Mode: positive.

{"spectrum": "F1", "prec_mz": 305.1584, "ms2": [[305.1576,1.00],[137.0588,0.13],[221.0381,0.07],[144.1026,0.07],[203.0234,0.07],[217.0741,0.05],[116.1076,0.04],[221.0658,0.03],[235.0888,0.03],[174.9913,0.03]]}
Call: Composition C12H26NaO7+; not identified further. Another ion of the same compound would help confirm this. Retention 2.1 min.

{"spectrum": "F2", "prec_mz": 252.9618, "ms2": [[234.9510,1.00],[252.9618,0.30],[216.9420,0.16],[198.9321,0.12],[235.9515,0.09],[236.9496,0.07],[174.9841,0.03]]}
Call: Likely inorganic or metal-containing ion. Retention 2.2 min.

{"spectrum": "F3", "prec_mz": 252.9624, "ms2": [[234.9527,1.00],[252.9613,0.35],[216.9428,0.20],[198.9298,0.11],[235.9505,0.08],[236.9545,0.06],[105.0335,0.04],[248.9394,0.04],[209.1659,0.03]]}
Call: Likely inorganic or metal-containing ion. Retention 2.2 min.

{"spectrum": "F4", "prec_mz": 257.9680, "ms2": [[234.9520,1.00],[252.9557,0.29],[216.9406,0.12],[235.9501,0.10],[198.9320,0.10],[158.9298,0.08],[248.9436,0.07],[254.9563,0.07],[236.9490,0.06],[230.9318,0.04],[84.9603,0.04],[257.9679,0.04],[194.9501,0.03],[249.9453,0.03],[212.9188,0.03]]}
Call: Likely inorganic or metal-containing ion. Retention 2.2 min.

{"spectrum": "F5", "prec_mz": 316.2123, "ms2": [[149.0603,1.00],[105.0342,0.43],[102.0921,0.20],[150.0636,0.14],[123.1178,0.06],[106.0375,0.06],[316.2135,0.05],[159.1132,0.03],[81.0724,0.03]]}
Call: C16H30NO5+; most likely C16H29NO5 as [M+H]+. No structure assigned. This scan alone may not settle the call. Retention 2.3 min.
Structure candidates for C16H29NO5 [M+H]+, most likely first: COC(=O)CCC(=O)OCCN1C(C)(C)CC(O)CC1(C)C (0.09) | CC1(C)CC(OC(=O)CCCC(=O)O)CC(C)(C)N1CCO (in silico) (0.03) | not listed (0.88)

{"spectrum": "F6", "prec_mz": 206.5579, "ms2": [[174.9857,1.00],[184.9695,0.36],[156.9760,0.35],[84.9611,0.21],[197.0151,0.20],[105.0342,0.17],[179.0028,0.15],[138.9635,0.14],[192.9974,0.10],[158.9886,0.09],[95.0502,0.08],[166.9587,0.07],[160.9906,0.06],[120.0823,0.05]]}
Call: Likely inorganic or metal-containing ion. Retention 2.3 min.

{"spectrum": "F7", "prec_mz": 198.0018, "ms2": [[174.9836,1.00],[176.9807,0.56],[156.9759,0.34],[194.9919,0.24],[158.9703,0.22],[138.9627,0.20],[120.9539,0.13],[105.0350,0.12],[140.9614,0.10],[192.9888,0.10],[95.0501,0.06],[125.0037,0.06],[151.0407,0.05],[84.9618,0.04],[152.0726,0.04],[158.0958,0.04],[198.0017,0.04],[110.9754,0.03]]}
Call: Likely inorganic or metal-containing ion. Retention 2.4 min.

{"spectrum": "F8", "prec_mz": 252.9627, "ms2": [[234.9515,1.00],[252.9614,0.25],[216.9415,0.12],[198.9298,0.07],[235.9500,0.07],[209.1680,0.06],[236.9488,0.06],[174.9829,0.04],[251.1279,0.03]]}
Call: Likely inorganic or metal-containing ion. Retention 2.4 min.

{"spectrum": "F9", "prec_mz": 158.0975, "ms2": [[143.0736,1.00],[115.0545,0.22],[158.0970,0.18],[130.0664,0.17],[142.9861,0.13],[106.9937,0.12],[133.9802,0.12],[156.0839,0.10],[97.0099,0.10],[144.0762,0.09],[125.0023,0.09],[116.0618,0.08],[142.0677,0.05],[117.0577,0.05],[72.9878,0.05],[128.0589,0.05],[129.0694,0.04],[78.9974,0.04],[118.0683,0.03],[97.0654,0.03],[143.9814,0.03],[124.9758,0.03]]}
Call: Neutral losses: C2H4 to 130.0664. Tentative composition C11H12N+. Possibly formed in the source. Retention 2.4 min.

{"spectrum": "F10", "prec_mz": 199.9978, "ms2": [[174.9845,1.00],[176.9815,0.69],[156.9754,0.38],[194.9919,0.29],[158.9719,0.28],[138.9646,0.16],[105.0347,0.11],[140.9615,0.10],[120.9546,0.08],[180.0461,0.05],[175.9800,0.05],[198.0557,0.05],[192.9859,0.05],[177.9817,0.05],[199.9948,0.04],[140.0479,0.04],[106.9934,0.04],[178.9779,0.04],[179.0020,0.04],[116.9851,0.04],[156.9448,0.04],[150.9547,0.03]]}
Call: Likely inorganic or metal-containing ion. Retention 2.5 min.

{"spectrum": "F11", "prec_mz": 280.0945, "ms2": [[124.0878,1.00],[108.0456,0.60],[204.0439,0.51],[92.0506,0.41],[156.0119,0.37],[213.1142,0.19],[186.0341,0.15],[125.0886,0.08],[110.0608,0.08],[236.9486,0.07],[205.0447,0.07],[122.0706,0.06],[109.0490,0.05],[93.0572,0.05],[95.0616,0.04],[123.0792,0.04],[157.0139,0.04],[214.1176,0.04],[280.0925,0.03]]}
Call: Fragments with one fitting formula: 108.0456 C6H6NO+, 92.0506 C6H6N+. Formula: undetermined. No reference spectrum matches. Retention 2.5 min.

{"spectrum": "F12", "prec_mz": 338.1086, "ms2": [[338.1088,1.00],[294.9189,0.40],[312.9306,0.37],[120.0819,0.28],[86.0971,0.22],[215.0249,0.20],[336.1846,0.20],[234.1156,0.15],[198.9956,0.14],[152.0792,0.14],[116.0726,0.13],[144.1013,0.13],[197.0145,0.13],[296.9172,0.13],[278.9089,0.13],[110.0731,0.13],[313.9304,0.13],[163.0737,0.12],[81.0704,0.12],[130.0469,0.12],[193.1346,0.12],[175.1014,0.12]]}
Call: Fragments with one fitting formula: 120.0819 C8H10N+, 86.0971 C5H12N+, 81.0704 C6H9+. Often a marker: 120.0819 (phenylalanine immonium), 86.0971 (leucine or isoleucine immonium); isomers are possible. Formula: undetermined. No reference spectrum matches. Retention 2.6 min.

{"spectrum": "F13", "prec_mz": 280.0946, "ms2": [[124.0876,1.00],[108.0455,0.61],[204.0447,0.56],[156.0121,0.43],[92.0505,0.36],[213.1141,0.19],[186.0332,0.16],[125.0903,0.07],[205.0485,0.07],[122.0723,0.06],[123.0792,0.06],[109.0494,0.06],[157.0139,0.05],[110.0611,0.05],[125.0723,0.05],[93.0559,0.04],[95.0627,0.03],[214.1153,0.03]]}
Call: Fragments with one fitting formula: 108.0455 C6H6NO+, 92.0505 C6H6N+. Formula: undetermined. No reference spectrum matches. Retention 2.6 min.

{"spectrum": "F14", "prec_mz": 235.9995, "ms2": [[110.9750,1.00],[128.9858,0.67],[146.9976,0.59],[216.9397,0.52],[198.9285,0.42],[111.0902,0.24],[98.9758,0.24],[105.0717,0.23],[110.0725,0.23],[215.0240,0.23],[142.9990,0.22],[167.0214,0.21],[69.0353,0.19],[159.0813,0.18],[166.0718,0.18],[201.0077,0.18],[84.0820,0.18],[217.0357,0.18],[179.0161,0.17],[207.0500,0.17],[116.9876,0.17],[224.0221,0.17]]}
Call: Fragments with one fitting formula: 142.9990 C5H3O5+. Formula: undetermined. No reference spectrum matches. Retention 2.6 min.

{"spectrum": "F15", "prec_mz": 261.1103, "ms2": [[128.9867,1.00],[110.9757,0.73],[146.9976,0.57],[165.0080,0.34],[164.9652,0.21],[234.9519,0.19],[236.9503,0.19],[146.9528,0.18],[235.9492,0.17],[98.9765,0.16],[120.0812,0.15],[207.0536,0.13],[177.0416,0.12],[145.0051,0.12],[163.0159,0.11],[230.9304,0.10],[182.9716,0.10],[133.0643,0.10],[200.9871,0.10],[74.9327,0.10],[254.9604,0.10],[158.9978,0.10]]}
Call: Fragments with one fitting formula: 120.0812 C8H10N+. Often a marker: 120.0812 (phenylalanine immonium); isomers are possible. Formula: undetermined. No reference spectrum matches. Retention 2.7 min.

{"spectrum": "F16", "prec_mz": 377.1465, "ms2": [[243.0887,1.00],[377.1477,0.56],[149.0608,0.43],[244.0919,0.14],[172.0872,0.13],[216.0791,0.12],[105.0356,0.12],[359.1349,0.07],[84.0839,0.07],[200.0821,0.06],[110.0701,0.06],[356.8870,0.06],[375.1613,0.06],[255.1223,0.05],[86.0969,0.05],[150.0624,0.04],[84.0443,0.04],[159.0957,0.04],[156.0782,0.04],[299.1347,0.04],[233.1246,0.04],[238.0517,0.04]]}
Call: Fragments: 359.1349 C17H19N4O5+, 200.0821 C11H10N3O+, 172.0872 C10H10N3+, 149.0608 C9H9O2+, 86.0969 C5H12N+, 84.0443 C4H6NO+. [M+H]+ of C17H20N4O6, probably Riboflavin, Cc1cc2nc3c(=O)[nH]c(=O)nc-3n(CC(O)C(O)C(O)CO)c2cc1C. Likely class: Pteridines and derivatives. Retention 2.8 min.
Structure candidates for C17H20N4O6 [M+H]+, most likely first: Riboflavin, Cc1cc2nc3c(=O)[nH]c(=O)nc-3n(CC(O)C(O)C(O)CO)c2cc1C (0.78) | Cc1cc2nc(-c3nnco3)c(=O)n(CC(O)C(O)C(O)CO)c2cc1C (0.07) | Cc1cc2nc3[nH]c(=O)n(CC(O)C(O)C(O)CO)c(=O)c3nc2cc1C (0.05) | Cc1cccc2c1nc1c(=O)n(C)c(=O)nc-1n2CC(O)C(O)C(O)CO (0.03) | not listed (0.07)

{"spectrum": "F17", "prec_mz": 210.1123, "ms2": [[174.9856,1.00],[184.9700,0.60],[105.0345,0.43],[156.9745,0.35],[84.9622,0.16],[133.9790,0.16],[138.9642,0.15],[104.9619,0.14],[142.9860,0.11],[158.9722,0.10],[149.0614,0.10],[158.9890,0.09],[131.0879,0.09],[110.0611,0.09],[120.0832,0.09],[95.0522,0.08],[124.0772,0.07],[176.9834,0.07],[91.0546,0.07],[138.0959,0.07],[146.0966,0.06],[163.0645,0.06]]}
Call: Main product ions: 149.0614 C9H9O2+, 110.0611 C6H8NO+, 105.0345 C7H5O+. Tentative composition C11H16NO3+. Much of the strong signal is not assigned to this ion. Retention 2.9 min.

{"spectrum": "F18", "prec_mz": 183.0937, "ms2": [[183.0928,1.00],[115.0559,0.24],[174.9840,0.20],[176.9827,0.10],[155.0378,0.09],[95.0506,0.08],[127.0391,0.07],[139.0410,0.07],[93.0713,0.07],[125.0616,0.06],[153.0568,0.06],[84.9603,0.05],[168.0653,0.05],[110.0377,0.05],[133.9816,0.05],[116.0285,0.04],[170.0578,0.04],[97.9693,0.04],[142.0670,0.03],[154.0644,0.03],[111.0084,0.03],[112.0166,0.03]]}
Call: Fragments with one fitting formula: 142.0670 C10H8N+, 115.0559 C9H7+, 93.0713 C7H9+. Formula: undetermined. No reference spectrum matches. Retention 2.9 min.

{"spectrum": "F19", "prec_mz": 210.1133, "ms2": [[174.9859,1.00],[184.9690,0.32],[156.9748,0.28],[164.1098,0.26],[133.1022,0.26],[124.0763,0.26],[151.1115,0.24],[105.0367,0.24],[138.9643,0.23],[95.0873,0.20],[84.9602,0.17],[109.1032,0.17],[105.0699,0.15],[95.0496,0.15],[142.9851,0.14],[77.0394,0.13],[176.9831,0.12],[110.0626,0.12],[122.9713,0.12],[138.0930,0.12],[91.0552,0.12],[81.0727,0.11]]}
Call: Fragments: 133.1022 C10H13+, 124.0763 C7H10NO+. C11H16NO3+; most likely C11H15NO3 as [M+H]+. No structure assigned. Much of the strong signal is not assigned to this ion. Retention 3.0 min.

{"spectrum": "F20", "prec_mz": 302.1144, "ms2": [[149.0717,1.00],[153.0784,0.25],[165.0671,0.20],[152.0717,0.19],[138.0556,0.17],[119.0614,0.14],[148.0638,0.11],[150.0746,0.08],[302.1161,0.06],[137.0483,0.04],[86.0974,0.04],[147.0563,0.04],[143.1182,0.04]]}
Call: Peaks explained: 165.0671 C8H9N2O2+, 152.0717 C8H10NO2+, 149.0717 C8H9N2O+. Tentatively Cc1ncc(CO)c(C=NNc2ccc(C(=O)O)cc2)c1O (C15H15N3O4, [M+H]+). Retention 3.1 min.
Structure candidates for C15H15N3O4 [M+H]+, most likely first: Cc1ncc(CO)c(C=NNc2ccc(C(=O)O)cc2)c1O (0.52) | Cc1ncc(CO)c(C=NN=Cc2ccc(O)c(O)c2)c1O (0.08) | not listed (0.40)

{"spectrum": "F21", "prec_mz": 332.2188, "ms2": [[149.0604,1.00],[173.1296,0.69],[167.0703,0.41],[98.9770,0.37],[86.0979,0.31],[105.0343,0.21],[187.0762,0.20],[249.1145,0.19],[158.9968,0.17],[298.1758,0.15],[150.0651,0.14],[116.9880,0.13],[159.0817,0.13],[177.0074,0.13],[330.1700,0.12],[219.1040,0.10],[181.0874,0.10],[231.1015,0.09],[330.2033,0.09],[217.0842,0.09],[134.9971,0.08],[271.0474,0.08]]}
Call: Peaks explained: 298.1758 C14H24N3O4+, 173.1296 C8H17N2O2+, 167.0703 C9H11O3+, 149.0604 C9H9O2+, 105.0343 C7H5O+, 86.0979 C5H12N+. Tentative composition C15H30N3O5+. Retention 3.1 min.
Structure candidates for C15H29N3O5 [M+H]+, most likely first: Marimastat, CNC(=O)C(NC(=O)C(CC(C)C)C(O)C(=O)NO)C(C)(C)C (0.18) | Ser-Leu-Leu, CC(C)CC(NC(=O)C(CC(C)C)NC(=O)C(N)CO)C(=O)O (0.04) | Ser-Ile-Ile, CCC(C)C(NC(=O)C(NC(=O)C(N)CO)C(C)CC)C(=O)O (0.04) | not listed (0.74)

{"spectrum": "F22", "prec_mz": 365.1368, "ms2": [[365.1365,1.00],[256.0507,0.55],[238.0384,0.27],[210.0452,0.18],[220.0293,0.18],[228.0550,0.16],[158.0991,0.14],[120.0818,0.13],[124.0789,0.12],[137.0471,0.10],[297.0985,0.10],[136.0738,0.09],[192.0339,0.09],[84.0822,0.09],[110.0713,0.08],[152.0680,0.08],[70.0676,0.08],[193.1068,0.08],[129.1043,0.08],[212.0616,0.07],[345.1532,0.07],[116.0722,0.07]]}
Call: Fragments with one fitting formula: 120.0818 C8H10N+, 116.0722 C5H10NO2+, 84.0822 C5H10N+. Often a marker: 120.0818 (phenylalanine immonium), 84.0822 (lysine or pipecolate immonium); isomers are possible. Formula: undetermined. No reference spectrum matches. Retention 3.1 min.

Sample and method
Organism: Homo sapiens
Mass spectrometer: impact
Method: C18 reverse phase, positive ESI, Bruker Maxis Impact
Clinical group: type 1 diabetes
Extract: methanol-water (1:1)
Material: feces
Title: SEED Grants - - Fecal
Accession: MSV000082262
